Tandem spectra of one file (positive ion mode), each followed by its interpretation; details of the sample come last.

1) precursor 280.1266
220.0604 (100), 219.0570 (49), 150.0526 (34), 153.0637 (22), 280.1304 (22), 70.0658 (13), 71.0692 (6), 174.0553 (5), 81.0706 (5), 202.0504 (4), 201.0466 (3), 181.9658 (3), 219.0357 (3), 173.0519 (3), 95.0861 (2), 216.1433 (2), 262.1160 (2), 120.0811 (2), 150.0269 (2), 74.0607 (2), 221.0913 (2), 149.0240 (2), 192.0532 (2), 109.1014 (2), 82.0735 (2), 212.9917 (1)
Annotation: Ion formula C11H19N3NaO4+; adduct and structure open. Another ion of the same compound would help confirm this. RT 3.5 min.

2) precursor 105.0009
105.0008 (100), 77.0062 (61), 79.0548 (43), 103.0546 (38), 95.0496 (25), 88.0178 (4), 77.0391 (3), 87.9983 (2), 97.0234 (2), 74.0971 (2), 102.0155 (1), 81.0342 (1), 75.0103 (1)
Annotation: Precursor loses CO to 77.0062. RT 3.5 min.

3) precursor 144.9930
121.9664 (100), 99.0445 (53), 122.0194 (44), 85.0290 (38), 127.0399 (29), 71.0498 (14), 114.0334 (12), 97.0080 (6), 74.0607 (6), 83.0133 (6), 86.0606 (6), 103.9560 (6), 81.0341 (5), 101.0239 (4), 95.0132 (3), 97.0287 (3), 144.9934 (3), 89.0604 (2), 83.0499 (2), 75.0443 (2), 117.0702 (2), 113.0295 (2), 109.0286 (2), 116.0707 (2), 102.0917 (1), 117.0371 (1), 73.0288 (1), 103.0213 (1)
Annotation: Ion formula C3H6NaO3S+; adduct and structure open. Another ion of the same compound would help confirm this. Some main peaks are unassigned, so the spectrum may be mixed. RT 3.5 min.

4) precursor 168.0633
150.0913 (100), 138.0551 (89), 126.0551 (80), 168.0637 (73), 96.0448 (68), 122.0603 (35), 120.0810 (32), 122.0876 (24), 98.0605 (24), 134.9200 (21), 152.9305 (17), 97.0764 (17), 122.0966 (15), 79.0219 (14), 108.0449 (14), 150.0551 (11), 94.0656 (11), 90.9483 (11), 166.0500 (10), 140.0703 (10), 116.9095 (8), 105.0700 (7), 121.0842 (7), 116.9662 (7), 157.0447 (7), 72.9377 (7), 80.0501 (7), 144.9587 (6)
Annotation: Best ion formula, uncertain: C6H11NNaO3+. Another ion of the same compound would help confirm this. RT 3.5 min.

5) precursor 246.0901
101.0173 (100, C3H5N2S+), 200.0853 (30, C8H14N3OS+), 246.0908 (28, precursor), 84.0814 (10, C5H10N+), 185.9649 (5), 72.0815 (4), 86.0971 (3), 229.0978 (3), 182.1008 (3), 180.0635 (2), 150.0778 (2), 70.0658 (2), 121.0844 (2), 132.1023 (2), 123.0442 (2), 87.0561 (2), 167.9544 (2), 152.0713 (2), 147.1127 (2), 201.1020 (2), 121.0653 (1), 177.0070 (1), 134.9197 (1), 126.0548 (1), 164.9698 (1), 114.0553 (1), 152.9301 (1), 144.0652 (1)
Annotation: Ion C9H16N3O3S+, likely [M+H]+ of C9H15N3O3S; structure open. Likely class: Carboxylic acids and derivatives. Confidence 0.82. RT 3.5 min.
Candidates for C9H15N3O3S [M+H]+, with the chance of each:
21% CC(C)C(NC(=O)C1CSC(N)=N1)C(=O)O (in silico)
79% something else

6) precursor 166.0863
120.0810 (100, C8H10N+), 122.0880 (92), 150.0914 (76), 138.0550 (59, C7H8NO2+), 126.0552 (51, C6H8NO2+), 96.0449 (44, C5H6NO+), 121.0844 (24), 122.0602 (23, C7H8NO+), 98.0604 (20, C5H8NO+), 152.9302 (17), 134.9199 (15), 108.0451 (10, C6H6NO+), 150.0551 (9, C8H8NO2+), 79.0218 (9), 97.0765 (9), 94.0660 (8, C6H8N+), 140.0713 (7, C7H10NO2+), 80.0501 (7, C5H6N+), 116.9667 (7), 157.0446 (6), 105.0617 (6), 103.0549 (6, C8H7+), 90.9484 (5), 72.9380 (5), 141.0554 (5), 105.0705 (4, C8H9+), 150.0377 (4), 109.0293 (4, C6H5O2+)
Annotation: Ion C9H12NO2+, likely [M+H]+ of C9H11NO2; structure open. Confidence 0.73. RT 3.5 min.

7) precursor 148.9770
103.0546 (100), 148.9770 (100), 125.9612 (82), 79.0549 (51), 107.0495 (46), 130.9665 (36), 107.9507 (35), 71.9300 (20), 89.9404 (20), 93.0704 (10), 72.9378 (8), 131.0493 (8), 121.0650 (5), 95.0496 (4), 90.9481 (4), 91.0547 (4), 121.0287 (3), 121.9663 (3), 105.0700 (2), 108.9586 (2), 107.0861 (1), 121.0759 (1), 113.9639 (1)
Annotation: Likely iron adduct ion: FeC2H7NO3+. Confidence 0.97. RT 3.6 min.

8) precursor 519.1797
519.1797 (100, precursor), 447.1588 (24, C16H28N2NaO11+), 226.0686 (23, C8H13NNaO5+), 316.1002 (15, C11H19NNaO8+), 244.0789 (14, C8H15NNaO6+), 429.1464 (9), 138.0550 (7, C7H8NO2+), 501.1687 (4, C19H30N2NaO12+), 346.1111 (4, C12H21NNaO9+), 148.0371 (2, C6H7NNaO2+), 208.0581 (2, C8H11NNaO4+), 126.0550 (2, C6H8NO2+), 96.0451 (1, C5H6NO+), 84.0448 (1, C4H6NO+), 298.0897 (1, C11H17NNaO7+), 411.1341 (1), 166.0482 (1, C6H9NNaO3+), 143.0324 (1, C4H8NaO4+), 442.0671 (1), 410.2049 (1), 108.0849 (1)
Annotation: Likely (NAG)(NAM)-None, CC(=O)NC1C(OC2C(CO)OC(O)C(NC(C)=O)C2OC(C)C(=O)O)OC(CO)C(O)C1O (C19H32N2O13, [M+Na]+). Likely class: Organooxygen compounds. Confidence 0.75. RT 3.6 min.
Candidates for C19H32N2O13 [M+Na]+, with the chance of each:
75% (NAG)(NAM)-None, CC(=O)NC1C(OC2C(CO)OC(O)C(NC(C)=O)C2OC(C)C(=O)O)OC(CO)C(O)C1O
10% CC(=O)NC(C=O)C(OC(C)C(=O)O)C(OC1OC(CO)C(O)C(O)C1NC(C)=O)C(O)CO
3% beta-MurNAc-(1->4)-GlcpNAc, CC(=O)NC1C(O)OC(CO)C(OC2OC(CO)C(O)C(OC(C)C(=O)O)C2NC(C)=O)C1O
12% something else

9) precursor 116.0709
74.0243 (100, C2H4NO2+), 70.0658 (80, C4H8N+), 116.0709 (45, precursor), 98.0064 (45), 93.0371 (32), 88.0762 (16, C4H10NO+), 74.9382 (14), 92.9486 (11), 86.0041 (10), 75.0267 (8), 74.0606 (6, C3H8NO+), 98.0605 (3), 99.0445 (3), 95.0094 (3), 110.9590 (3), 71.0498 (3), 76.9989 (2), 87.0446 (2), 86.0607 (1), 90.9482 (1), 72.9378 (1)
Annotation: Ion C5H10NO2+, likely [M+H]+ of C5H9NO2; structure open. Likely class: Carboxylic acids and derivatives. Confidence 0.86. RT 3.6 min.

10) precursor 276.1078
138.0550 (100, C7H8NO2+), 126.0551 (30, C6H8NO2+), 144.0656 (21, C6H10NO3+), 84.0450 (17, C4H6NO+), 168.0655 (15, C8H10NO3+), 96.0449 (11, C5H6NO+), 186.0762 (9, C8H12NO4+), 98.0605 (8, C5H8NO+), 276.1075 (4, precursor), 109.0287 (4), 97.0289 (3), 81.0341 (2), 127.0392 (2), 99.0445 (2), 114.0552 (1)
Annotation: Likely N-Acetylmuramic Acid, CC(=O)NC1C(O)OC(CO)C(O)C1OC(C)C(=O)O (C11H19NO8, [M+H-H2O]+). Likely class: Organooxygen compounds. Confidence 0.77. RT 3.6 min.
Candidates, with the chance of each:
77% N-Acetylmuramic Acid, CC(=O)NC1C(O)OC(CO)C(O)C1OC(C)C(=O)O as [M+H-H2O]+
13% CC(O)=NC1C2OCC(O2)C(O)C1OC(C)C(=O)O as [M+H]+
10% something else

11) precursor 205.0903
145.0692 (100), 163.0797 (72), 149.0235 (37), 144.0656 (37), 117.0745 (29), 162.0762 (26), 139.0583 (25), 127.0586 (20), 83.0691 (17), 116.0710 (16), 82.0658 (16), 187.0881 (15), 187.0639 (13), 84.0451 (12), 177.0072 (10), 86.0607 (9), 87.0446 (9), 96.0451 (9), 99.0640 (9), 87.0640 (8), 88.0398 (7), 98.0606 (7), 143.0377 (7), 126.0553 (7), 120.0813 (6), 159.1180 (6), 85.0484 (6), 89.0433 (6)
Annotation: Best ion formula, uncertain: C8H14NO5+. What was isolated is the M+1 isotope of that ion. RT 3.6 min.

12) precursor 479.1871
138.0550 (100, C7H8NO2+), 204.0867 (34, C8H14NO5+), 126.0551 (27, C6H8NO2+), 168.0656 (21, C8H10NO3+), 186.0762 (18, C8H12NO4+), 144.0656 (15, C6H10NO3+), 96.0449 (10, C5H6NO+), 84.0450 (9, C4H6NO+), 98.0605 (5, C5H8NO+), 222.0974 (2), 109.0288 (2), 97.0288 (2), 276.1072 (1)
Annotation: Likely (NAG)(NAM)-None, CC(=O)NC1C(OC2C(CO)OC(O)C(NC(C)=O)C2OC(C)C(=O)O)OC(CO)C(O)C1O or a close isomer (C19H32N2O13, [M+H-H2O]+). Likely class: Organooxygen compounds. Confidence 0.82. RT 3.6 min.
Candidates, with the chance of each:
26% (NAG)(NAM)-None, CC(=O)NC1C(OC2C(CO)OC(O)C(NC(C)=O)C2OC(C)C(=O)O)OC(CO)C(O)C1O as [M+H-H2O]+
7% (NAG)(anNAM)-None, CC(=O)NC1C(OC2C3COC(O3)C(NC(C)=O)C2OC(C)C(=O)O)OC(CO)C(O)C1O as [M+H]+
7% beta-MurNAc-(1->4)-GlcpNAc, CC(=O)NC1C(O)OC(CO)C(OC2OC(CO)C(O)C(OC(C)C(=O)O)C2NC(C)=O)C1O as [M+H-H2O]+
3% CC(=O)NC1C(OC(=O)C(C)OC2C(O)C(CO)OC(O)C2NC(C)=O)OC(CO)C(O)C1O as [M+H-H2O]+
57% something else

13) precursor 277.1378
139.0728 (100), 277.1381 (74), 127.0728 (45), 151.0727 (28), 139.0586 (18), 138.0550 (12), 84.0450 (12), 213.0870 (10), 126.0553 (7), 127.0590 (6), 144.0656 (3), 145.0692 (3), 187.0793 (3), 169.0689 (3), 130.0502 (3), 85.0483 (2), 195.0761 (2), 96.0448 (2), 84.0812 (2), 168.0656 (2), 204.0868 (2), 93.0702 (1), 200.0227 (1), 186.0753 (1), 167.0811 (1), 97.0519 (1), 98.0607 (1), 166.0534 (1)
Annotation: Possibly a dimer of the ion at 139.0728. Fragments with one fitting formula: 126.0553 C6H8NO2+, 84.0450 C4H6NO+. RT 3.6 min.

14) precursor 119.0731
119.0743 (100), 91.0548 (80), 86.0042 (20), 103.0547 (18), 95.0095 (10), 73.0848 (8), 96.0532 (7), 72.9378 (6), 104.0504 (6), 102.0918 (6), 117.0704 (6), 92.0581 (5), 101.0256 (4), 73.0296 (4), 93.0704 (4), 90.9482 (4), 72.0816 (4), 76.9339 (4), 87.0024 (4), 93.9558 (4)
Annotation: Fragments with one fitting formula: 103.0547 C8H7+, 91.0548 C7H7+. Often a marker: 91.0548 (benzyl or tropylium); isomers are possible. RT 3.7 min.

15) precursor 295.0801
163.0866 (100, C9H11N2O+), 150.0776 (74), 120.0810 (47, C8H10N+), 295.0819 (30, precursor), 139.0590 (19), 84.0450 (14, C4H6NO+), 138.0553 (13, C7H8NO2+), 127.0586 (12), 126.0550 (11, C6H8NO2+), 81.0706 (6, C6H9+), 93.0704 (5, C7H9+), 277.2166 (5), 84.0815 (5, C5H10N+), 169.0688 (5), 277.1102 (4), 148.0604 (4), 219.0560 (3), 145.0761 (3), 105.0701 (3), 119.0858 (3), 95.0859 (3), 144.0665 (3), 85.0477 (3)
Annotation: Best ion formula, uncertain: C10H16KN4O4+. Another ion of the same compound would help confirm this. Confidence 0.51. RT 3.7 min.

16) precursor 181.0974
84.9603 (100), 70.0658 (70, C4H8N+), 138.0549 (62, C7H8NO2+), 153.1022 (55, C8H13N2O+), 181.0975 (52, precursor), 125.0712 (46, C6H9N2O+), 121.0398 (41, C6H5N2O+), 153.0659 (32, C7H9N2O2+), 102.9707 (29), 139.0978 (24), 120.9810 (23), 125.0602 (18, C7H9O2+), 96.0449 (15, C5H6NO+), 79.0549 (13, C6H7+), 97.0765 (10, C5H9N2+), 107.0859 (9, C8H11+), 93.0704 (8, C7H9+), 162.9736 (8), 97.0651 (7, C6H9O+), 149.0349 (7), 84.0813 (6, C5H10N+), 111.0443 (6, C6H7O2+), 121.1015 (6), 139.0755 (6, C8H11O2+), 135.0808 (6), 95.0860 (6, C7H11+), 135.1171 (6), 111.0809 (5, C7H11O+)
Annotation: Ion formula C9H13N2O2+; adduct and structure open. This scan alone may not settle the call. Confidence 0.94. RT 3.7 min.

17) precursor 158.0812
116.0709 (100, C5H10NO2+), 74.0244 (47, C2H4NO2+), 140.0706 (42, C7H10NO2+), 158.0813 (31, precursor), 98.0605 (19, C5H8NO+), 70.0658 (15, C4H8N+), 125.0027 (15), 144.0291 (15), 86.0606 (10, C4H8NO+), 97.0080 (10), 112.0760 (8, C6H10NO+), 88.0399 (7, C3H6NO2+), 88.0762 (6, C4H10NO+), 140.0427 (5), 98.0969 (5), 99.0446 (5, C5H7O2+), 130.0651 (4), 106.9922 (4), 112.0479 (4), 102.0554 (3), 84.0449 (3), 112.1123 (3), 141.0545 (3), 116.0056 (2), 111.9686 (2), 71.0498 (2), 100.0761 (2), 124.0342 (2)
Annotation: Ion C7H12NO3+, likely [M+H]+ of C7H11NO3; structure open. Confidence 0.73. RT 3.8 min.

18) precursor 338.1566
150.0774 (100, C6H8N5+), 338.1577 (15, precursor), 128.0708 (10, C6H10NO2+), 192.0880 (8, C8H10N5O+), 86.0606 (7, C4H8NO+), 97.0289 (3), 98.0605 (3), 189.0870 (2), 100.0761 (2), 84.0449 (1), 110.0603 (1), 82.0657 (1)
Annotation: Ion C13H20N7O4+, likely [M+H]+ of C13H19N7O4; structure open. Likely class: Purine nucleosides. Confidence 0.82. RT 3.8 min.

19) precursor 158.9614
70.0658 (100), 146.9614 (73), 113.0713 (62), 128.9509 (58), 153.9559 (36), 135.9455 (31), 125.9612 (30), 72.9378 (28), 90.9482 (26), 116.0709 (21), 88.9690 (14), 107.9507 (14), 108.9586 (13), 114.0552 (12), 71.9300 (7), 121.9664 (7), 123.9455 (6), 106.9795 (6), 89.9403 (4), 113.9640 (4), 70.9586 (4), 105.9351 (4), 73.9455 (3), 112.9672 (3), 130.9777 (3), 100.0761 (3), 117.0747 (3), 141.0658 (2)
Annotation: Reads as inorganic or metal-containing ion. This scan alone may not settle the call. Confidence 0.78. RT 3.8 min.

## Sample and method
Organism or sample type: Streptomyces scabies
Acquired on: Q Exactive
Sample: medium: OBA; extract: methanol; genotype: wild type
Title: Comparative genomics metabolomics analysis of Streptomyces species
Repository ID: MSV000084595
